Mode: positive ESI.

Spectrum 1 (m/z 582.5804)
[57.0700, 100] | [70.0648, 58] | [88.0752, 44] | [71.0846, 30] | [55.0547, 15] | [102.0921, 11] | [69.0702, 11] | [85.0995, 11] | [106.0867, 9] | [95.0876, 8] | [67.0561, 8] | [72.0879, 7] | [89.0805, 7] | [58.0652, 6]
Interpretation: Tentative formulas, best first: C37H76NO3+ 0.80. If right, neutral C37H75NO3, [M+H]+. If C37H76NO3+: fragment formulas: 106.0867 C4H12NO2+, 102.0921 C5H12NO+, 88.0752 C4H10NO+, 85.0995 C6H13+, 71.0846 C5H11+, 70.0648 C4H8N+, 69.0702 C5H9+, 58.0652 C3H8N+, 57.0700 C4H9+, 55.0547 C4H7+. Elutes at 180 s.

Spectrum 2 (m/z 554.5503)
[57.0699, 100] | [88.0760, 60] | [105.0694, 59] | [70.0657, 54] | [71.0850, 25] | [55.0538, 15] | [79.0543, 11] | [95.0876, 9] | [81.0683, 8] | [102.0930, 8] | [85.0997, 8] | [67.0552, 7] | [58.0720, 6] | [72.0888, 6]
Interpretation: Best ion formula, uncertain: C35H72NO3+. A better scan would help confirm this. (p = 0.86). Elutes at 180 s.
Peak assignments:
55.0538: C4H7+
57.0699: C4H9+
67.0552: C5H7+
71.0850: C5H11+
79.0543: C6H7+
81.0683: C6H9+
85.0997: C6H13+
105.0694: C8H9+

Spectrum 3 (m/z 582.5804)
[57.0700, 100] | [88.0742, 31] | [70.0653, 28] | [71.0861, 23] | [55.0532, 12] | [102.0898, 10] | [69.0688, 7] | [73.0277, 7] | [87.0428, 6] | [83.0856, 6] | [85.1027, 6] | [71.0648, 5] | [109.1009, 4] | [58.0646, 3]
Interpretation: Tentative formulas, best first: C37H76NO3+ 0.75. If right, neutral C37H75NO3, [M+H]+. If C37H76NO3+: fragments: 109.1009 C8H13+, 102.0898 C5H12NO+, 88.0742 C4H10NO+, 87.0428 C4H7O2+, 83.0856 C6H11+, 73.0277 C3H5O2+, 71.0861 C5H11+, 70.0653 C4H8N+, 69.0688 C5H9+, 57.0700 C4H9+, 55.0532 C4H7+. Elutes at 180 s.

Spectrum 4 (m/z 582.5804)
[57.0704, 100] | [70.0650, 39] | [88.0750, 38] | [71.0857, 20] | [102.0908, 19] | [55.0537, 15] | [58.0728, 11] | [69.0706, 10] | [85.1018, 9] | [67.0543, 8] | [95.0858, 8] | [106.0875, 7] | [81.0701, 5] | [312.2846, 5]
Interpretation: Tentative formulas, best first: C37H76NO3+ 0.80. If right, neutral C37H75NO3, [M+H]+. If C37H76NO3+: fragments: 106.0875 C4H12NO2+, 102.0908 C5H12NO+, 95.0858 C7H11+, 88.0750 C4H10NO+, 85.1018 C6H13+, 81.0701 C6H9+, 71.0857 C5H11+, 70.0650 C4H8N+, 69.0706 C5H9+, 67.0543 C5H7+, 57.0704 C4H9+, 55.0537 C4H7+. Elutes at 181 s.

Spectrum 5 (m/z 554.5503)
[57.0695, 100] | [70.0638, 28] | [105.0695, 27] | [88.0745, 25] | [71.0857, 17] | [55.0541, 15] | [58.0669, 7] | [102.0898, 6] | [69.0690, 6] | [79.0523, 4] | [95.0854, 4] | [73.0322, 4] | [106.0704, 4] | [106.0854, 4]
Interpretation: Best ion formula, uncertain: C35H72NO3+. A better scan would help confirm this. (p = 0.86). Elutes at 181 s.
Peak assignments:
55.0541: C4H7+
57.0695: C4H9+
69.0690: C5H9+
71.0857: C5H11+
79.0523: C6H7+
95.0854: C7H11+
105.0695: C8H9+

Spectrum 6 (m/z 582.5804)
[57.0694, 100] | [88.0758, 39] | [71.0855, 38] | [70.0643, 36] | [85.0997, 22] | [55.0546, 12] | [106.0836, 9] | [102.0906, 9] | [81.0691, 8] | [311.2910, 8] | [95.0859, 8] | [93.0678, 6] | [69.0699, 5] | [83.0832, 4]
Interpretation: Tentative formulas, best first: C37H76NO3+ 0.78. If right, neutral C37H75NO3, [M+H]+. If C37H76NO3+: fragment formulas: 311.2910 C20H39O2+, 102.0906 C5H12NO+, 95.0859 C7H11+, 88.0758 C4H10NO+, 85.0997 C6H13+, 81.0691 C6H9+, 71.0855 C5H11+, 70.0643 C4H8N+, 69.0699 C5H9+, 57.0694 C4H9+, 55.0546 C4H7+. Elutes at 182 s.

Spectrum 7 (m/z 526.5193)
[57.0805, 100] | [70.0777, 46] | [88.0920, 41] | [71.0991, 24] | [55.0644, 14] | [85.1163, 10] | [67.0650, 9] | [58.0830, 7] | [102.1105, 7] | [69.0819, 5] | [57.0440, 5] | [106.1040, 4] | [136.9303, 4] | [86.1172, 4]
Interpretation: Composition C33H68NO3+; not identified further. A better scan would help confirm this. Much of the strong signal is not assigned to this ion. Elutes at 183 s.

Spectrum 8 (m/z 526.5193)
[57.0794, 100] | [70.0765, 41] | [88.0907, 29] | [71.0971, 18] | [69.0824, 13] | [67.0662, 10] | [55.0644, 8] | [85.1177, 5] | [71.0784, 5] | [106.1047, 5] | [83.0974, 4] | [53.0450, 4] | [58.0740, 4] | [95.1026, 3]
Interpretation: Composition C33H68NO3+; not identified further. A better scan would help confirm this. Much of the strong signal is not assigned to this ion. Elutes at 183 s.

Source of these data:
Species: Antarctic bacteria
Instrument: Agilent QTOF
Treatment: lipopolysaccharide (LPS)
Medium: CGA
Project: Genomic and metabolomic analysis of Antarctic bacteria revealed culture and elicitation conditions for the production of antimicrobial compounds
Tags: Metabolome, Antarctic, Bacteria
